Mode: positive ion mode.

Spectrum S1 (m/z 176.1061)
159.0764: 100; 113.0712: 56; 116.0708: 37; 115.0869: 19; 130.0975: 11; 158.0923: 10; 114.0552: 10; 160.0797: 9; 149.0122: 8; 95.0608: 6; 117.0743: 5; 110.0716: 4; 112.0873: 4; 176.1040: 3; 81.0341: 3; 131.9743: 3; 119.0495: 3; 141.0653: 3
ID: Unassigned. Retention 0.5 min.

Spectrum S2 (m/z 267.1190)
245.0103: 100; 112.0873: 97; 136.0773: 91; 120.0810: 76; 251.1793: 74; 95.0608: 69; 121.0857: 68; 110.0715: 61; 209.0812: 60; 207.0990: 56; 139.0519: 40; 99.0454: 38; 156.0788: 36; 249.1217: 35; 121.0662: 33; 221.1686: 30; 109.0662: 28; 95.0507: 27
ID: Losses from the precursor: C2H4O2 to 207.0990. Fragments with one fitting formula: 121.0857 C5H13O3+. Retention 1.4 min.

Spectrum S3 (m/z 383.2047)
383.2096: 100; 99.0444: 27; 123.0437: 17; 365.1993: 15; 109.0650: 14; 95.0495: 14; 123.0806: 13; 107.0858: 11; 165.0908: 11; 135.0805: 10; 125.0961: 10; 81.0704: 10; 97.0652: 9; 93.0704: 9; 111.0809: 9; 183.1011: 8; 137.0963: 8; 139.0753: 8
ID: Fragments with one fitting formula: 137.0963 C9H13O+, 123.0806 C8H11O+, 111.0809 C7H11O+, 109.0650 C7H9O+, 107.0858 C8H11+, 99.0444 C5H7O2+, 97.0652 C6H9O+, 95.0495 C6H7O+, 93.0704 C7H9+, 81.0704 C6H9+. Retention 2.9 min.

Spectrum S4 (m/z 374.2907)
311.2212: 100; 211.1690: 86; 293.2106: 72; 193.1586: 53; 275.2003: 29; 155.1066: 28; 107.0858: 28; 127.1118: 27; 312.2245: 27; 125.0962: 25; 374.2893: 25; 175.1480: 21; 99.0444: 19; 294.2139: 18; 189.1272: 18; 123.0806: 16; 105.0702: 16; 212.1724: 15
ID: Ranked ion formulas (unconfirmed): C20H40NO5+ 0.64. If C20H40NO5+: fragment formulas: 311.2212 C18H31O4+, 293.2106 C18H29O3+, 275.2003 C18H27O2+, 211.1690 C13H23O2+, 193.1586 C13H21O+, 189.1272 C13H17O+, 175.1480 C13H19+, 155.1066 C9H15O2+, 127.1118 C8H15O+, 125.0962 C8H13O+, 123.0806 C8H11O+, 107.0858 C8H11+, 105.0702 C8H9+, 99.0444 C5H7O2+. Retention 3.4 min.

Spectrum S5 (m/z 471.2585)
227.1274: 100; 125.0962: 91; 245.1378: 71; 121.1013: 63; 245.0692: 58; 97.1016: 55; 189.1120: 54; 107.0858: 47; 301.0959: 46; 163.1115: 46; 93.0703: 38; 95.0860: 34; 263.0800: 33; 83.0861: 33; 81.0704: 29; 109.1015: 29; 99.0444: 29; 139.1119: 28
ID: Fragments with one fitting formula: 121.1013 C9H13+, 109.1015 C8H13+, 107.0858 C8H11+, 99.0444 C5H7O2+, 97.1016 C7H13+, 95.0860 C7H11+, 93.0703 C7H9+, 83.0861 C6H11+, 81.0704 C6H9+. Retention 4.0 min.

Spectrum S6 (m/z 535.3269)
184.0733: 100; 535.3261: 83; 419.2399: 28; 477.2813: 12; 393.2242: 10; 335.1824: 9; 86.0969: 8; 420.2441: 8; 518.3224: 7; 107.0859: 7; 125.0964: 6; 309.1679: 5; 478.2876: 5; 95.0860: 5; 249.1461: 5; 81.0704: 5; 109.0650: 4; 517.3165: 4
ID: Fragments with one fitting formula: 125.0964 C8H13O+, 107.0859 C8H11+, 86.0969 C5H12N+. Retention 4.3 min.

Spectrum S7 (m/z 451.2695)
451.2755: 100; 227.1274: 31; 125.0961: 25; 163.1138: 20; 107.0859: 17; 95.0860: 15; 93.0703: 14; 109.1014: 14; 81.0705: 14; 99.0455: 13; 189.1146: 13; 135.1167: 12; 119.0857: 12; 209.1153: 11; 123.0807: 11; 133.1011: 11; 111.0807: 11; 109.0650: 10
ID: Fragments with one fitting formula: 135.1167 C10H15+, 133.1011 C10H13+, 123.0807 C8H11O+, 119.0857 C9H11+, 111.0807 C7H11O+, 109.1014 C8H13+, 109.0650 C7H9O+, 107.0859 C8H11+, 95.0860 C7H11+, 93.0703 C7H9+, 81.0705 C6H9+. Retention 4.4 min.

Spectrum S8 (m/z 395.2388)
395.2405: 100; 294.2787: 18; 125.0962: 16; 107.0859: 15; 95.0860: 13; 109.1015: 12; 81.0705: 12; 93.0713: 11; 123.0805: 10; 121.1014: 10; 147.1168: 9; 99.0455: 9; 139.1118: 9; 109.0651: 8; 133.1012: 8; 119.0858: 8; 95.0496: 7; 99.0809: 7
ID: Fragments with one fitting formula: 147.1168 C11H15+, 133.1012 C10H13+, 121.1014 C9H13+, 119.0858 C9H11+, 109.1015 C8H13+, 109.0651 C7H9O+, 107.0859 C8H11+, 99.0809 C6H11O+, 95.0860 C7H11+, 95.0496 C6H7O+, 81.0705 C6H9+. Retention 5.0 min.

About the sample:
Source: Homo sapiens
MS platform: Q Exactive
Study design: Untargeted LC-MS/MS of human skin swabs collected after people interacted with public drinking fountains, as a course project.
Material: skin swab
Data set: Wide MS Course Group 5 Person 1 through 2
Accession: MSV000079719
